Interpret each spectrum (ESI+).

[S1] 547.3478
79.0548/8 <C6H7+>
81.0704/5 <C6H9+>
83.0860/10 <C6H11+>
89.0602/4 <C4H9O2+>
97.1015/36 <C7H13+>
98.1049/3
107.0858/12 <C8H11+>
125.0962/54 <C8H13O+>
126.0994/5
135.0803/3 <C9H11O+>
143.1065/12 <C8H15O2+>
153.0908/6 <C9H13O2+>
171.1013/7 <C9H15O3+>
189.1119/44 <C9H17O4+>
190.1153/5
199.1325/6 <C11H19O3+>
217.1432/9 <C11H21O4+>
227.1274/13 <C12H19O4+>
228.1311/2
245.1380/12 <C12H21O5+>
267.1949/3 <C16H27O3+>
285.2061/2 <C16H29O4+>
341.2316/2 <C19H33O5+>
359.2422/14 <C19H35O6+ (C9H16O4 lost)>
360.2456/4
369.2267/16 <C20H33O6+ (C8H18O4 lost)>
370.2299/5
387.2372/34 <C20H35O7+ (C8H16O3 lost)>
388.2406/10
487.3228/2
511.3261/7 <C28H47O8+ (2 H2O lost)>
512.3298/3
529.3369/9 <C28H49O9+ (H2O lost)>
530.3402/4
547.3454/100 <C28H51O10+ precursor>
Interpretation: Ion C28H51O10+, likely [M+H]+ of C28H50O10; structure open. RT 4.7 min.

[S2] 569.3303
79.0548/3 <C6H7+>
81.0704/5 <C6H9+>
83.0860/7 <C6H11+>
87.0453/3
89.0601/8 <C4H9O2+>
93.0713/3
95.0496/2 <C6H7O+>
95.0859/4 <C7H11+>
97.1016/13 <C7H13+>
99.0444/3 <C5H7O2+>
101.0601/31 <C5H9O2+>
107.0857/7 <C8H11+>
109.0662/3
109.1015/4 <C8H13+>
111.0806/3 <C7H11O+>
123.0806/3 <C8H11O+>
125.0961/18 <C8H13O+>
133.0860/5
135.0804/2 <C9H11O+>
139.0752/3 <C8H11O2+>
143.1066/3 <C8H15O2+>
149.0962/3 <C10H13O+>
153.0929/4
175.0987/2
181.1222/5 <C11H17O2+>
183.0997/7 <C8H16NaO3+>
183.1742/5 <C12H23O+>
189.1120/9 <C9H17O4+>
211.0939/6 <C9H16NaO4+>
213.1120/3 <C11H17O4+>
227.1273/12 <C12H19O4+>
381.2245/14 <C19H34NaO6+ (C9H16O4 lost)>
382.2281/4
409.2192/17 <C20H34NaO7+ (C8H16O3 lost)>
410.2225/5
569.3295/100 <C28H50NaO10+ precursor>
Interpretation: Best ion formula, uncertain: C28H50NaO10+. RT 4.7 min.

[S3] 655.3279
81.0705/21 <C6H9+>
83.0869/15
87.0446/21 <C4H7O2+>
89.0602/61 <C4H9O2+>
93.0713/22
95.0859/24 <C7H11+>
97.0652/16 <C6H9O+>
97.1016/31 <C7H13+>
99.0444/21 <C5H7O2+>
107.0857/35 <C8H11+>
109.0663/20
109.1014/24 <C8H13+>
115.0768/19
117.0549/15 <C5H9O3+>
117.0912/100 <C6H13O2+>
119.0857/19 <C9H11+>
121.1013/19 <C9H13+>
123.0820/21
125.0961/50 <C8H13O+>
133.0859/34
133.1010/17
135.0804/16 <C9H11O+>
149.0979/16
159.1168/27 <C12H15+>
163.1118/16 <C11H15O+>
175.1353/34
184.0734/28 <C9H12O4+•>
189.1147/32
211.0940/31 <C9H16NaO4+>
227.1274/58 <C12H19O4+>
349.1818/27 <C14H30NaO8+>
393.2092/45 <C16H34NaO9+>
437.2137/18 <C21H34NaO8+>
467.2229/28 <C22H36NaO9+ (C9H16O4 lost)>
575.3759/40
577.3922/25
Interpretation: Best ion formula, uncertain: C31H52NaO13+. RT 4.7 min.

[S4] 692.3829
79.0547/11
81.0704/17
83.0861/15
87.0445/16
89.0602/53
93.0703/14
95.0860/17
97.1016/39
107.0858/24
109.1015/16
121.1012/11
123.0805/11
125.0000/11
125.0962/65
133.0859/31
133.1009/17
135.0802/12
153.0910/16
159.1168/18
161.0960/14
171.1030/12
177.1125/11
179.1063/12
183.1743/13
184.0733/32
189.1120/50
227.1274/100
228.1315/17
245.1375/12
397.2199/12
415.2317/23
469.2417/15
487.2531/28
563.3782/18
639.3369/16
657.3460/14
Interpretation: Neutral losses: H2O + NH3 to 657.3460. Candidate ion formulas, none certain: C33H58NO14+ 0.53. Top candidate: [M+NH4]+ of C33H54O14. Under C33H58NO14+: fragments: 657.3460 C33H53O13+, 639.3369 C33H51O12+, 563.3782 C29H55O10+, 487.2531 C24H39O10+, 469.2417 C24H37O9+, 415.2317 C21H35O8+, 245.1375 C12H21O5+, 227.1274 C12H19O4+, 189.1120 C9H17O4+, 183.1743 C12H23O+, 179.1063 C11H15O2+, 177.1125 C8H17O4+, 161.0960 C11H13O+, 159.1168 C12H15+, 153.0910 C9H13O2+, 135.0802 C9H11O+, 125.0962 C8H13O+, 123.0805 C8H11O+, 121.1012 C9H13+, 109.1015 C8H13+, 107.0858 C8H11+, 97.1016 C7H13+, 95.0860 C7H11+, 93.0703 C7H9+, 89.0602 C4H9O2+, 87.0445 C4H7O2+, 83.0861 C6H11+, 81.0704 C6H9+, 79.0547 C6H7+. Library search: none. RT 4.7 min.

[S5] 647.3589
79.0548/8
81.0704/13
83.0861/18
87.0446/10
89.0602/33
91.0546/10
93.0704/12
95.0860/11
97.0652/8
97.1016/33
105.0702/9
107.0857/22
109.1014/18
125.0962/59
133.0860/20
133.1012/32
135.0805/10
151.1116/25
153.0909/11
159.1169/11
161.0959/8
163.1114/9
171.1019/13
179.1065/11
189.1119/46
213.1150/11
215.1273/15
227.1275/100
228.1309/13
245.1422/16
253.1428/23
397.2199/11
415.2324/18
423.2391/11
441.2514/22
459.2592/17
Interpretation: Small ions: 171.1019 C9H15O3+, 159.1169 C12H15+, 151.1116 C10H15O+, 135.0805 C9H11O+, 125.0962 C8H13O+, 109.1014 C8H13+, 107.0857 C8H11+, 105.0702 C8H9+, 97.1016 C7H13+, 97.0652 C6H9O+, 95.0860 C7H11+, 93.0704 C7H9+, 91.0546 C7H7+, 89.0602 C4H9O2+, 87.0446 C4H7O2+, 83.0861 C6H11+, 81.0704 C6H9+, 79.0548 C6H7+. Possible markers: 89.0602 (polyethylene glycol unit). Formula: undetermined. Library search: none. RT 4.7 min.

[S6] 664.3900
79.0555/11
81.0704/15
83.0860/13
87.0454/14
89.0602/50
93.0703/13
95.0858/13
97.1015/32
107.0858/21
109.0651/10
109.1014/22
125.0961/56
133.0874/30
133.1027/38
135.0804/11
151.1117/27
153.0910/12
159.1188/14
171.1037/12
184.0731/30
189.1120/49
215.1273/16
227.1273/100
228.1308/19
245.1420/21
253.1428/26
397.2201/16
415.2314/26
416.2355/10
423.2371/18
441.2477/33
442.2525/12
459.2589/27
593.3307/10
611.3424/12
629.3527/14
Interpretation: Neutral losses: H2O + NH3 to 629.3527. Small ions: 151.1117 C10H15O+, 135.0804 C9H11O+, 125.0961 C8H13O+, 109.1014 C8H13+, 109.0651 C7H9O+, 107.0858 C8H11+, 97.1015 C7H13+, 95.0858 C7H11+, 93.0703 C7H9+, 89.0602 C4H9O2+, 83.0860 C6H11+, 81.0704 C6H9+. Possible markers: 89.0602 (polyethylene glycol unit). Formula: undetermined. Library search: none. RT 4.7 min.

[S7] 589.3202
79.0548/5 <C6H7+>
83.0860/30 <C6H11+>
89.0602/6 <C4H9O2+>
93.0703/6 <C7H9+>
97.1015/35 <C7H13+>
107.0858/10 <C8H11+>
111.0807/16 <C7H11O+>
125.0961/59 <C8H13O+>
135.0804/6 <C9H11O+>
139.0752/13 <C8H11O2+>
153.0908/20 <C9H13O2+>
157.0858/13 <C8H13O3+>
171.1014/16 <C9H15O3+>
175.0963/26 <C8H15O4+>
189.1119/59 <C9H17O4+>
190.1152/6
213.1119/44 <C11H17O4+>
214.1152/6
227.1275/100 <C12H19O4+>
228.1308/15
231.1224/6 <C11H19O5+>
245.1377/18 <C12H21O5+>
365.1950/9 <C20H29O6+>
383.2058/35 <C20H31O7+>
384.2095/8
397.2216/20 <C21H33O7+ (C8H16O5 lost)>
398.2253/5
401.2164/40 <C20H33O8+ (C9H16O4 lost)>
402.2197/10
415.2321/21 <C21H35O8+ (C8H14O4 lost)>
416.2354/6
535.2893/10 <C29H43O9+ (3 H2O lost)>
553.2997/18 <C29H45O10+ (2 H2O lost)>
554.3029/7
571.3102/14 <C29H47O11+ (H2O lost)>
572.3138/5
Interpretation: Best ion formula, uncertain: C29H49O12+. RT 4.8 min.

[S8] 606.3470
79.0547/5 <C6H7+>
83.0860/24 <C6H11+>
89.0601/6 <C4H9O2+>
93.0703/4 <C7H9+>
97.1015/29 <C7H13+>
107.0858/10 <C8H11+>
111.0806/14 <C7H11O+>
125.0961/48 <C8H13O+>
135.0804/5 <C9H11O+>
139.0752/10 <C8H11O2+>
153.0909/14 <C9H13O2+>
157.0858/13 <C8H13O3+>
171.1014/14 <C9H15O3+>
175.0963/23 <C8H15O4+>
189.1119/51 <C9H17O4+>
190.1153/5
213.1118/44 <C11H17O4+>
214.1152/6
227.1275/100 <C12H19O4+>
228.1308/14
231.1222/5 <C11H19O5+>
245.1378/14 <C12H21O5+>
365.1952/8
383.2058/38 <C20H31O7+>
384.2092/10
397.2216/22 <C21H33O7+>
398.2249/5
401.2164/50 <C20H33O8+>
402.2197/13
415.2321/26 <C21H35O8+ (C8H17NO4 lost)>
416.2351/7
535.2882/10 <C29H43O9+ (H9NO3 lost)>
553.2995/22 <C29H45O10+ (2 H2O + NH3 lost)>
554.3028/9
571.3102/20 <C29H47O11+ (H2O + NH3 lost)>
572.3130/8
Interpretation: Best ion formula, uncertain: C29H52NO12+. RT 4.8 min.

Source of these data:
Source given for the study: drinking fountain
MS platform: Q Exactive
Preparation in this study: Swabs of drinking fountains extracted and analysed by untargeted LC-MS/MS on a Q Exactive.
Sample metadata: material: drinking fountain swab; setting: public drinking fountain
Study: Wide MS Course Human Habitat Group 5
Accession: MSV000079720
